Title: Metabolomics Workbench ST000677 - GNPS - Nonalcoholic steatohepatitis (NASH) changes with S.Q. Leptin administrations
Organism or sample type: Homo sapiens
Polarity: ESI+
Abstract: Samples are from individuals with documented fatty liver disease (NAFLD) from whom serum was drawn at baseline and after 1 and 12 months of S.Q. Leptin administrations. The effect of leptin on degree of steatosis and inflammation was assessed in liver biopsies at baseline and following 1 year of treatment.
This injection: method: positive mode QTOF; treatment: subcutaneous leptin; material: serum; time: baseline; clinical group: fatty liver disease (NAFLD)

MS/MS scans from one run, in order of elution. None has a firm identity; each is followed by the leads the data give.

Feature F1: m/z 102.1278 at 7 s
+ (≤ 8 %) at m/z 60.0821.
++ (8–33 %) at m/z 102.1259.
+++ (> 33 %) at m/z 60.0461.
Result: Best ion formula, uncertain: C6H16N+. Some main peaks are unassigned, so the spectrum may be mixed.

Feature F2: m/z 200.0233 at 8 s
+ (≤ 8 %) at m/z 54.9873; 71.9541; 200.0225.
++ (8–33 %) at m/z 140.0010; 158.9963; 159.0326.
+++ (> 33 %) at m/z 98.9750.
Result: Likely calcium adduct ion: CaC6H10NO4+. Confidence 0.80.

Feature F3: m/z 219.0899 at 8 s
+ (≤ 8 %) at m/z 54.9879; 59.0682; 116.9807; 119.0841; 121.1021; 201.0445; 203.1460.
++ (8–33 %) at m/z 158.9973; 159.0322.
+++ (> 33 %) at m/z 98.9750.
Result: Likely metal adduct ion. Confidence 0.71.

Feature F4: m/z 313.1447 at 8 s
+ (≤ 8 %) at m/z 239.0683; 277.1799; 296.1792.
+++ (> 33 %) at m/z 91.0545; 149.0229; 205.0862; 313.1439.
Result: Likely Benzyl butyl phthalate, CCCCOC(=O)c1ccccc1C(=O)OCc1ccccc1 or a close isomer (C19H20O4, [M+H]+). Likely class: Benzene and substituted derivatives. Confidence 0.81.
Possible structures for C19H20O4 [M+H]+ (probability): Benzyl butyl phthalate, CCCCOC(=O)c1ccccc1C(=O)OCc1ccccc1 0.45; none of these 0.55
Annotated peaks: 91.0545 C7H7+; 149.0229 C8H5O3+ (loss of C11H16O); 205.0862 C12H13O3+ (loss of C7H8O); 313.1439 precursor

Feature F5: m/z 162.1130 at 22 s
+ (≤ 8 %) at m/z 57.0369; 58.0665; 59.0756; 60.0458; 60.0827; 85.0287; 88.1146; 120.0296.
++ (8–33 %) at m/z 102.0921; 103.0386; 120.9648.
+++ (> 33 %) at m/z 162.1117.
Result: The ion is C7H16NO3+. Likely class: Organonitrogen compounds. Confidence 1.00.
Annotated peaks: 85.0287 C4H5O2+ (loss of C3H11NO); 102.0921 C5H12NO+ (loss of C2H4O2); 103.0386 C4H7O3+ (loss of C3H9N); 162.1117 precursor

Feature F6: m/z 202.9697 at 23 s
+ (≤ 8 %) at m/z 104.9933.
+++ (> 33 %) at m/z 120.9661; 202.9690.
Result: Likely salt cluster ion: C2H6O6PNa2+. Confidence 0.97.

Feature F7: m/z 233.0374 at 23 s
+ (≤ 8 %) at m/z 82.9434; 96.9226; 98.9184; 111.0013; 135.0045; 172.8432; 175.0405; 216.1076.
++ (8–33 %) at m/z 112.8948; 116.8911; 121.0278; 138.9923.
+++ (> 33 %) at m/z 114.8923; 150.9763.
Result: Likely inorganic or metal-containing ion. Confidence 0.80.

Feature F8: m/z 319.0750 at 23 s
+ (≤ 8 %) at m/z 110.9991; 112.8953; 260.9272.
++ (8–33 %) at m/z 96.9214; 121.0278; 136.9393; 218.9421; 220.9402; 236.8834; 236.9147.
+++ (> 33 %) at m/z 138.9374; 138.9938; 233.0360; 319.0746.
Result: [M+H]+ of C17H15ClO4; best candidate, uncertain: Fenofibric acid, CC(C)(Oc1ccc(C(=O)c2ccc(Cl)cc2)cc1)C(=O)O. Likely class: Benzene and substituted derivatives. Confidence 0.69.
Possible structures for C17H15ClO4 [M+H]+ (probability): Fenofibric acid, CC(C)(Oc1ccc(C(=O)c2ccc(Cl)cc2)cc1)C(=O)O 0.69; none of these 0.31
Annotated peaks: 121.0278 C7H5O2+ (loss of C10H11ClO2); 138.9938 C7H4ClO+ (loss of C10H12O3); 233.0360 C13H10ClO2+ (loss of C4H6O2); 319.0746 precursor

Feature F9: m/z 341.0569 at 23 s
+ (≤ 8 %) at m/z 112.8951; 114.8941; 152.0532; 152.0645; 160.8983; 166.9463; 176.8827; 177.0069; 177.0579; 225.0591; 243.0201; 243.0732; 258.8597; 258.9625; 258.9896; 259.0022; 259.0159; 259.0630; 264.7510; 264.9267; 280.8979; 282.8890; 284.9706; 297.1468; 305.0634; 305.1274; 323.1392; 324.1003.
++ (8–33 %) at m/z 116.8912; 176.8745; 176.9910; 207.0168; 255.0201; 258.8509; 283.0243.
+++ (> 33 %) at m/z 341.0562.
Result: The ion is C17H15ClNaO4+. Another ion of the same compound would help confirm this.

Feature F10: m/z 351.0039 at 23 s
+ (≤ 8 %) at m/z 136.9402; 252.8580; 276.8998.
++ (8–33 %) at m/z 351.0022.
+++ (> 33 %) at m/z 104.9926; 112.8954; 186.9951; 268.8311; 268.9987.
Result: Likely salt cluster ion: C8H12O8Na5+. Confidence 0.88.

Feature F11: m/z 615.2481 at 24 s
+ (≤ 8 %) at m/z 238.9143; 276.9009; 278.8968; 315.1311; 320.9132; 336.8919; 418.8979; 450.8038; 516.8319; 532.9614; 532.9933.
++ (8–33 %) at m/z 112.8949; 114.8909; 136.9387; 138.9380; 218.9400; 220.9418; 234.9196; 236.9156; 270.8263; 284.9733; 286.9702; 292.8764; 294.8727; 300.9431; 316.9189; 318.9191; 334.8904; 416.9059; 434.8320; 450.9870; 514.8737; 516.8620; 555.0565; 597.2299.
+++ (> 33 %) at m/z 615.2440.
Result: Best ion formula, uncertain: C33H35N4O8+. This scan alone may not settle the call.

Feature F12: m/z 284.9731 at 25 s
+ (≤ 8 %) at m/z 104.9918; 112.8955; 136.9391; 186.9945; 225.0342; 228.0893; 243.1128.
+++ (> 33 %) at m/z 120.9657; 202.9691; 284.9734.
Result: Likely inorganic or metal-containing ion. Confidence 0.80.

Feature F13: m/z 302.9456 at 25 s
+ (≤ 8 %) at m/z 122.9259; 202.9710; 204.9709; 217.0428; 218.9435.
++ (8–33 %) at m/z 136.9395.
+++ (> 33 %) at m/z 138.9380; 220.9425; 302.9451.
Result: Likely inorganic or metal-containing ion. Confidence 0.80.

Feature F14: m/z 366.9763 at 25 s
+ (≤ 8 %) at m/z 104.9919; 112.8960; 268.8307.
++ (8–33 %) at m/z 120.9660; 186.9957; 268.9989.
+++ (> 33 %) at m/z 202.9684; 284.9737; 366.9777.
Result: Likely inorganic or metal-containing ion. Confidence 0.80.

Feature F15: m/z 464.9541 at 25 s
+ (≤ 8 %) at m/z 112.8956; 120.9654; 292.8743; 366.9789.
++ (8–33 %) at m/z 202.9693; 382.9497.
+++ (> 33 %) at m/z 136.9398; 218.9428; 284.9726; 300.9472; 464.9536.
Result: Likely inorganic or metal-containing ion. Confidence 0.80.
